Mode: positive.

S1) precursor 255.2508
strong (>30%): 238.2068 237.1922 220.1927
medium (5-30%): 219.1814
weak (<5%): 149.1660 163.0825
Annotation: Tentative composition C16H32NO+. The selected precursor is its M+1 isotope peak. RT = 2020 s

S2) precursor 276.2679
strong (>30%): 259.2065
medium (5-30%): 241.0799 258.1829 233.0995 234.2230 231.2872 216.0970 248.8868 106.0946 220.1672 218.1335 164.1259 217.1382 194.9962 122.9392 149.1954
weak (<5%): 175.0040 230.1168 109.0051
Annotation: Composition C19H34N+; not identified further. A better scan would help confirm this. Much of the strong signal is not assigned to this ion. RT = 2065 s

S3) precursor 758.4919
strong (>30%): 575.4280 [C33H60NaO6+] 699.4203 [C35H65NaO10P+] 184.0734
Annotation: Tentatively the lipid PC 30:1;O2 (C38H74NO10P, [M+Na]+). (p = 0.92). RT = 2141 s

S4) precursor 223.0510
strong (>30%): 223.0523 [precursor]
medium (5-30%): 205.0418 [C12H10ClO+] 159.0808 [C11H11O+] 141.0702 [C11H9+] 147.0209 [C6H8ClO2+] 129.0103 [C6H6ClO+] 187.0312 [C12H8Cl+]
weak (<5%): 143.0859 [C11H11+] 142.0780 [C11H10+•] 131.0858 [C10H11+] 141.0106 [C7H6ClO+] 195.0573 [C11H12ClO+] 128.0623 183.0210 [C9H8ClO2+] 157.0653 [C11H9O+] 169.0765 177.0467 [C11H10Cl+] 131.0495 [C9H7O+] 169.0053 [C8H6ClO2+] 144.0574 153.0106 [C8H6ClO+]
Annotation: Tentative composition C12H12ClO2+. This spectrum alone may not be enough to confirm it. (p = 0.57). RT = 2237 s

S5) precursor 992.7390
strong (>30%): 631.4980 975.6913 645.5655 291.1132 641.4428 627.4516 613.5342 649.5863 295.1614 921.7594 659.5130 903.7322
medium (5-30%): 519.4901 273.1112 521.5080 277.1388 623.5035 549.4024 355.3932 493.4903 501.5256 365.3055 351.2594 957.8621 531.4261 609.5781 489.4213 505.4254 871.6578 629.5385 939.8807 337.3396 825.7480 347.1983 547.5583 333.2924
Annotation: Tentative composition C57H102NO12+. A better scan would help confirm this. RT = 2291 s

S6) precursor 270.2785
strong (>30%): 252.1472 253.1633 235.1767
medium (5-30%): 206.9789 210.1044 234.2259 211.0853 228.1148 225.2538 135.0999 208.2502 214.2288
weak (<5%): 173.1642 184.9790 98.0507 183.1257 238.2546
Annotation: Tentative composition C17H36NO+. A better scan would help confirm this. Much of the strong signal is not assigned to this ion. RT = 2292 s

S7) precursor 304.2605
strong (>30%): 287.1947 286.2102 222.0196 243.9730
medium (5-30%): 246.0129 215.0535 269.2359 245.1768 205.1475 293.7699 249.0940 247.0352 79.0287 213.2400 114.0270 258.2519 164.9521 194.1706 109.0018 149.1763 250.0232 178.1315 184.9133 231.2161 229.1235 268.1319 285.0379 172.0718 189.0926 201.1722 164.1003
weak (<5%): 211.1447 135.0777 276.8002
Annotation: Composition C18H35NNaO+; not identified further. Another ion of the same compound would help confirm this. Much of the strong signal is not assigned to this ion. RT = 2324 s

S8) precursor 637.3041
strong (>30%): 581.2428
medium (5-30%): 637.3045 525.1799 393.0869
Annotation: Formula candidates: C29H49O15+ (score 0.80, explains 94%). If right, neutral C29H48O15, [M+H]+. Under C29H49O15+: fragment formulas: 581.2428 C25H41O15+, 525.1799 C21H33O15+, 393.0869 C11H21O15+. Precursor loses C4H8 to 581.2428. RT = 2352 s

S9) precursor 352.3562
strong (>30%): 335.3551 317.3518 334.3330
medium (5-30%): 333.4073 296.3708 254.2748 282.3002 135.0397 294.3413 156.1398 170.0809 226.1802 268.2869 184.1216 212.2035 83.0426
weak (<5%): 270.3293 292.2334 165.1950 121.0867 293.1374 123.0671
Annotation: Tentative composition C23H46NO+. RT = 2368 s

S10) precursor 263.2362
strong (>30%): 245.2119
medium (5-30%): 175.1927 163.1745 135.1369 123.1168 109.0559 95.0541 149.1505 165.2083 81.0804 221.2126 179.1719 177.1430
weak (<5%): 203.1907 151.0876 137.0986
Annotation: Composition C18H31O+; not identified further. A better scan would help confirm this. Much of the strong signal is not assigned to this ion. RT = 2396 s

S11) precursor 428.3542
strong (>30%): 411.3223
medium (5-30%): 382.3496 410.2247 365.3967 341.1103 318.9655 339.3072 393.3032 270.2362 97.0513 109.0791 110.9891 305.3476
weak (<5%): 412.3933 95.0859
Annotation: Composition C25H50NO2S+; not identified further. A better scan would help confirm this. RT = 2411 s

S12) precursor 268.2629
strong (>30%): 268.2635 [precursor]
medium (5-30%): 251.2370 [C17H31O+] 233.2266 [C17H29+] 227.9256
weak (<5%): 114.0913 [C6H12NO+] 135.1169 [C10H15+] 97.1010 [C7H13+] 149.1326 237.9209 128.1071 [C7H14NO+] 95.0853 [C7H11+] 142.1228 [C8H16NO+] 163.1483 121.1011 [C9H13+] 109.1010 [C8H13+] 111.1167 [C8H15+] 170.1543 [C10H20NO+] 184.1699 [C11H22NO+] 177.1636 156.1383 [C9H18NO+] 100.0755 [C5H10NO+] 123.1168 [C9H15+] 137.1326 [C10H17+] 212.2011 [C13H26NO+] 198.1853 [C12H24NO+] 125.0962 [C8H13O+] 151.1483 [C11H19+] 139.1120 [C9H15O+] 111.0804 [C7H11O+] 128.9537 97.0645 [C6H9O+] 167.1434 [C11H19O+] 251.1997 179.0352 153.1281 [C10H17O+] 125.1324 [C9H17+]
Annotation: Probably FA 17:1 amide, C17H33NO, as [M+H]+. (p = 0.80). RT = 2443 s

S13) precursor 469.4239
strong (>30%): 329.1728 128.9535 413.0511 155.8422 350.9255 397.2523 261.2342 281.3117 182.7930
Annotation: Tentative composition C29H57O4+. Another ion of the same compound would help confirm this. RT = 2444 s

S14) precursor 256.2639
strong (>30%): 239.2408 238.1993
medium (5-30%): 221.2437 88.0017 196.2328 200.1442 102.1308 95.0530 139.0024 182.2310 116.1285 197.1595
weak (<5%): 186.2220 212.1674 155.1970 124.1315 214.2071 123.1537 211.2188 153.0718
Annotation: Tentative composition C16H34NO+. A better scan would help confirm this. Much of the strong signal is not assigned to this ion. RT = 2453 s

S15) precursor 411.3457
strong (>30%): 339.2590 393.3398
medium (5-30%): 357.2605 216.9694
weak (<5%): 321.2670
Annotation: Tentative composition C25H47O4+. A better scan would help confirm this. Much of the strong signal is not assigned to this ion. RT = 2607 s

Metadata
Organism: Homo sapiens
Instrument: LTQ Orbitrap Velos
Preparation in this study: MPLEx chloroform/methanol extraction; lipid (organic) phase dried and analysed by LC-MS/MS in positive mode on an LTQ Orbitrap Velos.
Method: lipidomics, positive mode
Time: 3 hours
Treatment: MERS-CoV delta4b mutant infection
Material: Calu-3 2B4 cells
Data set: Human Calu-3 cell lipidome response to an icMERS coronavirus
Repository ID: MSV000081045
